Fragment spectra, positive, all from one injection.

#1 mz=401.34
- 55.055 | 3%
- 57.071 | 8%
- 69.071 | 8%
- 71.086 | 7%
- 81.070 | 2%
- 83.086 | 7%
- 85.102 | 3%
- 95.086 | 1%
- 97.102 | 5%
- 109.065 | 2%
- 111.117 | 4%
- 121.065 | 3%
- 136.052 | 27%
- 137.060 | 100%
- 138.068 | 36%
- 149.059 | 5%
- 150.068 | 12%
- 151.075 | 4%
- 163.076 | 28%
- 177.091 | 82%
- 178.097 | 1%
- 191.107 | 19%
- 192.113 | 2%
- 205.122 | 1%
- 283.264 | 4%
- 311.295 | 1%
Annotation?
Fragments with one fitting formula: 97.102 C7H13+, 83.086 C6H11+, 71.086 C5H11+, 69.071 C5H9+, 57.071 C4H9+. Observed at 548 s.

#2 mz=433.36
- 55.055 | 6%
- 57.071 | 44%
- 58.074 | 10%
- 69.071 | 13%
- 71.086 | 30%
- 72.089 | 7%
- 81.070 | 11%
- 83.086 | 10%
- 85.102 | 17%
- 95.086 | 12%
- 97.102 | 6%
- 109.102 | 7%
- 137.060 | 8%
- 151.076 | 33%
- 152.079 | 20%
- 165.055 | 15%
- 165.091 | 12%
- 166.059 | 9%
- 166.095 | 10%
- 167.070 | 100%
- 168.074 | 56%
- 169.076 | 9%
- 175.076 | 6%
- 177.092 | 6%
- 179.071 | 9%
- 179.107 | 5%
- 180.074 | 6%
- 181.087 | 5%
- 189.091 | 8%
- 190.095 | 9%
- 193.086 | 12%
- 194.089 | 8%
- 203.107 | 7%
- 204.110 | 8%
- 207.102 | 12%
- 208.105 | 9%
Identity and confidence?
Fragments with one fitting formula: 109.102 C8H13+, 97.102 C7H13+, 95.086 C7H11+, 85.102 C6H13+, 83.086 C6H11+, 81.070 C6H9+, 71.086 C5H11+, 69.071 C5H9+, 57.071 C4H9+, 55.055 C4H7+. Observed at 548 s.

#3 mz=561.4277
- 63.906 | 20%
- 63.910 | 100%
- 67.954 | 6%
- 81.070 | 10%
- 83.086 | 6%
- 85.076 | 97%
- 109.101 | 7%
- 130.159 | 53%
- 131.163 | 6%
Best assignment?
Fragments with one fitting formula: 130.159 C8H20N+, 109.101 C8H13+, 85.076 C4H9N2+, 83.086 C6H11+, 81.070 C6H9+. Observed at 549 s.

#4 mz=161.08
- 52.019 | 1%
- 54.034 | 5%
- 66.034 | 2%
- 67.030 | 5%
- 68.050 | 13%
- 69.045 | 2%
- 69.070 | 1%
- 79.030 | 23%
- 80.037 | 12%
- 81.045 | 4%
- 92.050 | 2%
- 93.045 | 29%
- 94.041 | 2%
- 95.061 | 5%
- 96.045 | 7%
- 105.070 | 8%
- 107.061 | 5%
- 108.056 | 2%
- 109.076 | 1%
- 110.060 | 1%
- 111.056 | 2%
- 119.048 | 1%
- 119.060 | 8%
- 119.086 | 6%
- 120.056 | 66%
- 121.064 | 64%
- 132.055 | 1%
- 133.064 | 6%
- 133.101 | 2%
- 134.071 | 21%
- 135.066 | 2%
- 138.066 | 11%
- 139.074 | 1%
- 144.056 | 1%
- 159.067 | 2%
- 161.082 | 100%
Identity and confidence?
Fragments with one fitting formula: 107.061 C6H7N2+, 96.045 C5H6NO+, 95.061 C5H7N2+, 93.045 C5H5N2+, 81.045 C4H5N2+, 79.030 C4H3N2+, 68.050 C4H6N+, 67.030 C3H3N2+, 54.034 C3H4N+. Observed at 549 s.

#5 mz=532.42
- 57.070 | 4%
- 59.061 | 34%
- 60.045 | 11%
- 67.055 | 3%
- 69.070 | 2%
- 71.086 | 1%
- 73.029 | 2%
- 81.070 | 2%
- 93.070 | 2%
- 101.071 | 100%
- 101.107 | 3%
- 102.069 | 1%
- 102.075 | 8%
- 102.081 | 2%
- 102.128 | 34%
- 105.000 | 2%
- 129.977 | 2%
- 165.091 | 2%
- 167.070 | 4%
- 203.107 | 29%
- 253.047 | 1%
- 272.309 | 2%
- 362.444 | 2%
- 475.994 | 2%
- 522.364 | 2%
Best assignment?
Fragments with one fitting formula: 102.128 C6H16N+, 101.071 C4H9N2O+, 60.045 C2H6NO+, 59.061 C2H7N2+. Observed at 549 s.

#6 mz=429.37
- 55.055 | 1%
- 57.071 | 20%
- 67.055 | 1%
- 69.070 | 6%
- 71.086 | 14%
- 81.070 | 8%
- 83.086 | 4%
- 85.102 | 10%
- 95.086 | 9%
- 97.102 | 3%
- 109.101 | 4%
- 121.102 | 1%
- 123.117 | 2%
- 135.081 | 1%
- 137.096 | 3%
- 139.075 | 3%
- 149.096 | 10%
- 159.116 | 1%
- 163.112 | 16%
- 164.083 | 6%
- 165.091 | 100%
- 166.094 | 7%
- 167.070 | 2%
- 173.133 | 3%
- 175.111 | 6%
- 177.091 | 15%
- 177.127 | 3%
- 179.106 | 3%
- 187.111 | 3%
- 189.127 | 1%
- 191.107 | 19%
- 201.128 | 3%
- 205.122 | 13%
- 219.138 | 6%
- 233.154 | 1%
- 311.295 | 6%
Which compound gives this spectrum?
Fragments with one fitting formula: 149.096 C10H13O+, 95.086 C7H11+, 85.102 C6H13+, 81.070 C6H9+, 71.086 C5H11+, 69.070 C5H9+, 57.071 C4H9+. Observed at 549 s.

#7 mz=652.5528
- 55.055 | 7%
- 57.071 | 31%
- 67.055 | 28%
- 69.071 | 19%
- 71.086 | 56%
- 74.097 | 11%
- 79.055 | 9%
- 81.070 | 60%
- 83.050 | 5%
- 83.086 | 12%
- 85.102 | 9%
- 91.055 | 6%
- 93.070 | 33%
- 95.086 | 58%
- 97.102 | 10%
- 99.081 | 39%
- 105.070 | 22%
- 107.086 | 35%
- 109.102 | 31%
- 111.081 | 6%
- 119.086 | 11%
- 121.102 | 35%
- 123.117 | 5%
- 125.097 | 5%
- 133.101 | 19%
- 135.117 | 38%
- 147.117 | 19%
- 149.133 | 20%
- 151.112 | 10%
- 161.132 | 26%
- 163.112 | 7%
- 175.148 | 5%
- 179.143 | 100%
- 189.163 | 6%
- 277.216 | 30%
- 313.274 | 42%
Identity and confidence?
Fragments with one fitting formula: 161.132 C12H17+, 151.112 C10H15O+, 149.133 C11H17+, 125.097 C8H13O+, 119.086 C9H11+, 111.081 C7H11O+, 109.102 C8H13+, 107.086 C8H11+, 105.070 C8H9+, 99.081 C6H11O+, 97.102 C7H13+, 95.086 C7H11+, 93.070 C7H9+, 91.055 C7H7+, 85.102 C6H13+, 83.086 C6H11+, 83.050 C5H7O+, 81.070 C6H9+, 79.055 C6H7+, 74.097 C4H12N+, 71.086 C5H11+, 69.071 C5H9+, 67.055 C5H7+, 57.071 C4H9+, 55.055 C4H7+. Observed at 551 s.

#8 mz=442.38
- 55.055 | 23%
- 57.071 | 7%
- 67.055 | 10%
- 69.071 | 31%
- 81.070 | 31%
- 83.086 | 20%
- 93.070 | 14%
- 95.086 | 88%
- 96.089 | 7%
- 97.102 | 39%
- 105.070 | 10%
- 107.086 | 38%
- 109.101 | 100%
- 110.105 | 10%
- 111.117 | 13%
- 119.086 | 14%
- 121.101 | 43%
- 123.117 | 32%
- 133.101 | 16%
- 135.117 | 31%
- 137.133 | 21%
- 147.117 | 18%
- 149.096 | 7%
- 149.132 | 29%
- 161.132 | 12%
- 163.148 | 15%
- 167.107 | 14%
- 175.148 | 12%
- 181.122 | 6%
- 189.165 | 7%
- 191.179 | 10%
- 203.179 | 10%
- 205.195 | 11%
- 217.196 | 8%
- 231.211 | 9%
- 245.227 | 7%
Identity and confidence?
Fragments with one fitting formula: 163.148 C12H19+, 161.132 C12H17+, 149.132 C11H17+, 149.096 C10H13O+, 137.133 C10H17+, 119.086 C9H11+, 111.117 C8H15+, 109.101 C8H13+, 107.086 C8H11+, 105.070 C8H9+, 97.102 C7H13+, 95.086 C7H11+, 93.070 C7H9+, 83.086 C6H11+, 81.070 C6H9+, 69.071 C5H9+, 67.055 C5H7+, 57.071 C4H9+, 55.055 C4H7+. Observed at 552 s.

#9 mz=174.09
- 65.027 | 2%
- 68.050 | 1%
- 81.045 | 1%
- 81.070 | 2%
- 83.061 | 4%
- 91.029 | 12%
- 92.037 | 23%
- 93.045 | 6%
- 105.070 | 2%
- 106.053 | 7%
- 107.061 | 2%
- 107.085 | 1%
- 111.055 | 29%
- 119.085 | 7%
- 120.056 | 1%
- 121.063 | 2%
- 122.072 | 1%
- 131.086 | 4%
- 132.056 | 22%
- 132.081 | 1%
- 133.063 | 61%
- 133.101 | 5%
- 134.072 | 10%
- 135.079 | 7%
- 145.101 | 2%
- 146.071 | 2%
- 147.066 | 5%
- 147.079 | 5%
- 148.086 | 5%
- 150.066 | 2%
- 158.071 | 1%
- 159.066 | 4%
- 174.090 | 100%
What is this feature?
Fragments with one fitting formula: 134.072 C7H8N3+, 132.056 C7H6N3+, 131.086 C10H11+, 119.085 C9H11+. Observed at 553 s.

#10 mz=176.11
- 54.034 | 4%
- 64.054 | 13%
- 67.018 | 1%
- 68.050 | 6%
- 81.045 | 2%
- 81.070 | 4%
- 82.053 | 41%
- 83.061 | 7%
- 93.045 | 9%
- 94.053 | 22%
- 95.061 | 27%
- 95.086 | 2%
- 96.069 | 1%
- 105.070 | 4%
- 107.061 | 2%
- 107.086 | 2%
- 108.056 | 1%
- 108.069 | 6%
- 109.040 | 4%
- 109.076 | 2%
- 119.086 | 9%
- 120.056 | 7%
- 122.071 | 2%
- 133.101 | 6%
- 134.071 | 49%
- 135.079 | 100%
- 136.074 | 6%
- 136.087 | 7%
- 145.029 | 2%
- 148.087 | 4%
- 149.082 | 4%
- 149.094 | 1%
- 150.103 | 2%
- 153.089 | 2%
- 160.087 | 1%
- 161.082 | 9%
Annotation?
Unknown. Observed at 553 s.

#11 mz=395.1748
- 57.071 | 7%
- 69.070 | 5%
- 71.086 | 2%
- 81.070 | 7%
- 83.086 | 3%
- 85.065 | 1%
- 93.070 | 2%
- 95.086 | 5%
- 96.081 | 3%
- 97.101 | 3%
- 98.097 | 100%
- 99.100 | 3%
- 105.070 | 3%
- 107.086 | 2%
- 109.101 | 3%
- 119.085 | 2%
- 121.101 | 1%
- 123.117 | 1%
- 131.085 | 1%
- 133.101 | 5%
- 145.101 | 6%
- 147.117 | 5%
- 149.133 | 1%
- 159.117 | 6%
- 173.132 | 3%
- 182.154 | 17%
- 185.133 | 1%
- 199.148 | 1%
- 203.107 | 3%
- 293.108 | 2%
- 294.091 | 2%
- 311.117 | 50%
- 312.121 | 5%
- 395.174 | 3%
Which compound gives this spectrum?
Fragments with one fitting formula: 159.117 C12H15+, 145.101 C11H13+, 98.097 C6H12N+, 95.086 C7H11+, 81.070 C6H9+, 69.070 C5H9+, 57.071 C4H9+. Observed at 553 s.

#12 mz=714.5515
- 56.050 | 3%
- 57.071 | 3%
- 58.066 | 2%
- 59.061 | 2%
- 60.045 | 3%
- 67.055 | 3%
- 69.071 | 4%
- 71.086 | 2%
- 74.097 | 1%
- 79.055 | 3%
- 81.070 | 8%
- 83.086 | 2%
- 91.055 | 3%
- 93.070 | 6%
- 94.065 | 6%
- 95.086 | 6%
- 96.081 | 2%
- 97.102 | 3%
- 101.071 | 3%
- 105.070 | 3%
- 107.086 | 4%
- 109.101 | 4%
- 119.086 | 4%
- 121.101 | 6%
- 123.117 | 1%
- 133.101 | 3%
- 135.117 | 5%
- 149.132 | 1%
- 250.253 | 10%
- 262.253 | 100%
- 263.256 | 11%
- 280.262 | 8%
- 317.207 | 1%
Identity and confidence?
Fragments with one fitting formula: 95.086 C7H11+, 94.065 C6H8N+, 93.070 C7H9+, 81.070 C6H9+. Observed at 554 s.

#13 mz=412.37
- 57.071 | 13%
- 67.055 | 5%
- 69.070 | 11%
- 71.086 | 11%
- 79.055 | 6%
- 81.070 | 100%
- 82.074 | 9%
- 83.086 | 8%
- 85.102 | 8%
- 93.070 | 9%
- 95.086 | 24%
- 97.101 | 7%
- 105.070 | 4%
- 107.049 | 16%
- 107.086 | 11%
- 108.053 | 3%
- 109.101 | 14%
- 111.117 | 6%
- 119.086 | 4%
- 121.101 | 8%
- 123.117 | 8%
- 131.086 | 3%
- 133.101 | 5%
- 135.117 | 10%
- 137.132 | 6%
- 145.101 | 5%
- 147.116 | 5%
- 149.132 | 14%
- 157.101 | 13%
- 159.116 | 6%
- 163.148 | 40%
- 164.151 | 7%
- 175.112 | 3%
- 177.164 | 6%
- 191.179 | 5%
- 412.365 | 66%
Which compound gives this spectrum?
Fragments with one fitting formula: 163.148 C12H19+, 159.116 C12H15+, 157.101 C12H13+, 149.132 C11H17+, 145.101 C11H13+, 137.132 C10H17+, 111.117 C8H15+, 109.101 C8H13+, 107.086 C8H11+, 107.049 C7H7O+, 97.101 C7H13+, 95.086 C7H11+, 93.070 C7H9+, 85.102 C6H13+, 83.086 C6H11+, 81.070 C6H9+, 79.055 C6H7+, 71.086 C5H11+, 69.070 C5H9+, 67.055 C5H7+, 57.071 C4H9+. Observed at 555 s.

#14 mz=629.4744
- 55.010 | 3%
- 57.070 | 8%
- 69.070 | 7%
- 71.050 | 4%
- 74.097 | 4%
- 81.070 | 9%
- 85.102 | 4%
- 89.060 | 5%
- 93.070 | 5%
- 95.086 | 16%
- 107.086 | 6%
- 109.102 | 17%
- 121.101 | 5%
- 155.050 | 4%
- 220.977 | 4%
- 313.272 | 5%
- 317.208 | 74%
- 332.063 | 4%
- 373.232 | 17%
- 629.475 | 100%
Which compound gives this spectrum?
Fragments with one fitting formula: 109.102 C8H13+, 107.086 C8H11+, 95.086 C7H11+, 93.070 C7H9+, 89.060 C4H9O2+, 85.102 C6H13+, 81.070 C6H9+, 74.097 C4H12N+, 69.070 C5H9+, 57.070 C4H9+. Observed at 555 s.

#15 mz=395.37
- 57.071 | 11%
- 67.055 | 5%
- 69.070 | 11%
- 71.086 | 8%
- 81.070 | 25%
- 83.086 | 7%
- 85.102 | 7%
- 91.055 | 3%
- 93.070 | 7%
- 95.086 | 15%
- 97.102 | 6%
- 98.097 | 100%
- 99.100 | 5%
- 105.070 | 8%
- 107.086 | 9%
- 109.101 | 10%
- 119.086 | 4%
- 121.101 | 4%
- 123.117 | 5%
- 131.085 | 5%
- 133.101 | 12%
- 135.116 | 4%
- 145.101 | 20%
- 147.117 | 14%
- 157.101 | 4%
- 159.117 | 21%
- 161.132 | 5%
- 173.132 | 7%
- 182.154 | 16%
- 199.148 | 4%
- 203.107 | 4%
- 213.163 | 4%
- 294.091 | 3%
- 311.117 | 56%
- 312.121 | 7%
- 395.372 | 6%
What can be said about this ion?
Fragments with one fitting formula: 173.132 C13H17+, 161.132 C12H17+, 159.117 C12H15+, 145.101 C11H13+, 109.101 C8H13+, 107.086 C8H11+, 105.070 C8H9+, 98.097 C6H12N+, 97.102 C7H13+, 95.086 C7H11+, 93.070 C7H9+, 85.102 C6H13+, 83.086 C6H11+, 81.070 C6H9+, 71.086 C5H11+, 69.070 C5H9+, 57.071 C4H9+. Observed at 556 s.

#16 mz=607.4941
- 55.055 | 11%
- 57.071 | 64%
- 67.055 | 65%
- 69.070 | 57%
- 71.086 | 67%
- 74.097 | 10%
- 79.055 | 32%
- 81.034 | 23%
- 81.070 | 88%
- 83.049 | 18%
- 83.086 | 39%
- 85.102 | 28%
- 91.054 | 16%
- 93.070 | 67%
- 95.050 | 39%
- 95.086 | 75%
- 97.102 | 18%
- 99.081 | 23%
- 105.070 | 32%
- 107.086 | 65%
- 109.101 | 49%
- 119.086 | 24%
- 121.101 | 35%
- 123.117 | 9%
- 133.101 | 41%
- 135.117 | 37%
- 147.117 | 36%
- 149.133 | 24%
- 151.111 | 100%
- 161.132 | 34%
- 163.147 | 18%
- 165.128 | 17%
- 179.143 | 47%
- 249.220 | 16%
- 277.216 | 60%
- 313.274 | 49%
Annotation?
Fragments with one fitting formula: 165.128 C11H17O+, 161.132 C12H17+, 149.133 C11H17+, 119.086 C9H11+, 109.101 C8H13+, 107.086 C8H11+, 105.070 C8H9+, 99.081 C6H11O+, 97.102 C7H13+, 95.086 C7H11+, 95.050 C6H7O+, 93.070 C7H9+, 91.054 C7H7+, 85.102 C6H13+, 83.086 C6H11+, 83.049 C5H7O+, 81.070 C6H9+, 81.034 C5H5O+, 79.055 C6H7+, 74.097 C4H12N+, 71.086 C5H11+, 69.070 C5H9+, 67.055 C5H7+, 57.071 C4H9+, 55.055 C4H7+. Observed at 556 s.

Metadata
Organism: Euphorbiaceae
Instrument: Q-Exactive Plus
Preparation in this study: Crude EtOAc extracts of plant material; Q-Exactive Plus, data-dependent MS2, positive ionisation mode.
Method: Q-Exactive Plus, ddMS2, positive mode
Extract: ethyl acetate
Material: plant crude extract
Setting: New Caledonia
Project: New Caledonian Euphorbiaceae part1
Tags: euphorbiaceae, new-caledonia
Repository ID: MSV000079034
